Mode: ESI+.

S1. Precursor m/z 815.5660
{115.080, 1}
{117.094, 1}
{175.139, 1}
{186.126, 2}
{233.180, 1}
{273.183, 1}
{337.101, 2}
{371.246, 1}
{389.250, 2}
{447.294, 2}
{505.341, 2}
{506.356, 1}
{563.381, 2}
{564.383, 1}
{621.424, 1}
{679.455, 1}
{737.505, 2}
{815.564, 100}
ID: Ion formula probably C46H81NaO8P+. Another ion of the same compound would help confirm this. Retention time: 9.8 min.

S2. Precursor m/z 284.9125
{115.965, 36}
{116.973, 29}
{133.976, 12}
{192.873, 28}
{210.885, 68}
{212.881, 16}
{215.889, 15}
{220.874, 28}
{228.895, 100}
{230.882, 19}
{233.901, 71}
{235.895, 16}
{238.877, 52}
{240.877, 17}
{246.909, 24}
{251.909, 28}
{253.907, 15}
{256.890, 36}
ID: Reads as inorganic or metal-containing ion. Confidence 0.80. Retention time: 10.2 min.

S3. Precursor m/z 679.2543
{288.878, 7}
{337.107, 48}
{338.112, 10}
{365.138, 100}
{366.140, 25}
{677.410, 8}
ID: Ranked ion formulas (unconfirmed): C40H39O10+, score 0.15. Retention time: 10.3 min.

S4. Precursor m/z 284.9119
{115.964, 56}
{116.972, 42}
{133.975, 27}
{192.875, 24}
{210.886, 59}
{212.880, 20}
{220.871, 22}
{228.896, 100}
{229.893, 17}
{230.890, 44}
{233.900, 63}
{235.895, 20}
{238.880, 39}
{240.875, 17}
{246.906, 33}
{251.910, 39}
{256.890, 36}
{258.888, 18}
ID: Reads as inorganic or metal-containing ion. Confidence 0.80. Retention time: 10.7 min.

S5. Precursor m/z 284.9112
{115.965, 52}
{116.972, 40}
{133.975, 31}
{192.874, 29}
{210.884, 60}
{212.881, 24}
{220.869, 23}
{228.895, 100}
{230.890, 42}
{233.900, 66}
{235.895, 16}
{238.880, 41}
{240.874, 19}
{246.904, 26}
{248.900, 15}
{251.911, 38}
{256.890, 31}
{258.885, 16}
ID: Reads as inorganic or metal-containing ion. Confidence 0.80. Retention time: 11.2 min.

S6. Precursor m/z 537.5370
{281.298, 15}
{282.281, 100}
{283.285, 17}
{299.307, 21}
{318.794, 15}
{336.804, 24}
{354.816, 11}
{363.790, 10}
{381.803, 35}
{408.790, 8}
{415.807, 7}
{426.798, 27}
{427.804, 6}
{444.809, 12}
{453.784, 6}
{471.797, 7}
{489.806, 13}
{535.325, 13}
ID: Tentatively N-[2-(hexadecanoylamino)ethyl]hexadecanamide, CCCCCCCCCCCCCCCC(=O)NCCNC(=O)CCCCCCCCCCCCCCC or a related isomer (C34H68N2O2, [M+H]+). Some main peaks are unassigned, so the spectrum may be mixed. Retention time: 11.3 min.

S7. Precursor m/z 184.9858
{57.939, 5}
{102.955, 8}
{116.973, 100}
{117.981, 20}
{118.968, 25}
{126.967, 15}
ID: Reads as inorganic or metal-containing ion. Confidence 0.80. Retention time: 11.6 min.

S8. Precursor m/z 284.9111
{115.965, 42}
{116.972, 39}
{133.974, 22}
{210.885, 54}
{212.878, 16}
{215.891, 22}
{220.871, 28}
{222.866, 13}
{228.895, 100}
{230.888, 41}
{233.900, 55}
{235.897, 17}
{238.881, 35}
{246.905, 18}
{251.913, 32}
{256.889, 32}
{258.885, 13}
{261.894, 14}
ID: Reads as inorganic or metal-containing ion. Confidence 0.80. Retention time: 11.7 min.

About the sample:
Organism or sample type: Homo sapiens
Instrument: maXis
Study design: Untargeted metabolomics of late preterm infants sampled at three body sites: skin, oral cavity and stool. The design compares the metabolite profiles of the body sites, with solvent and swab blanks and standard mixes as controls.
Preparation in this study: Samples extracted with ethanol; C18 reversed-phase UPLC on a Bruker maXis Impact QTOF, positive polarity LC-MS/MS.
Material: skin swab
Method: C18 RP-UPLC maXis Impact positive mode
Clinical group: healthy late preterm infant
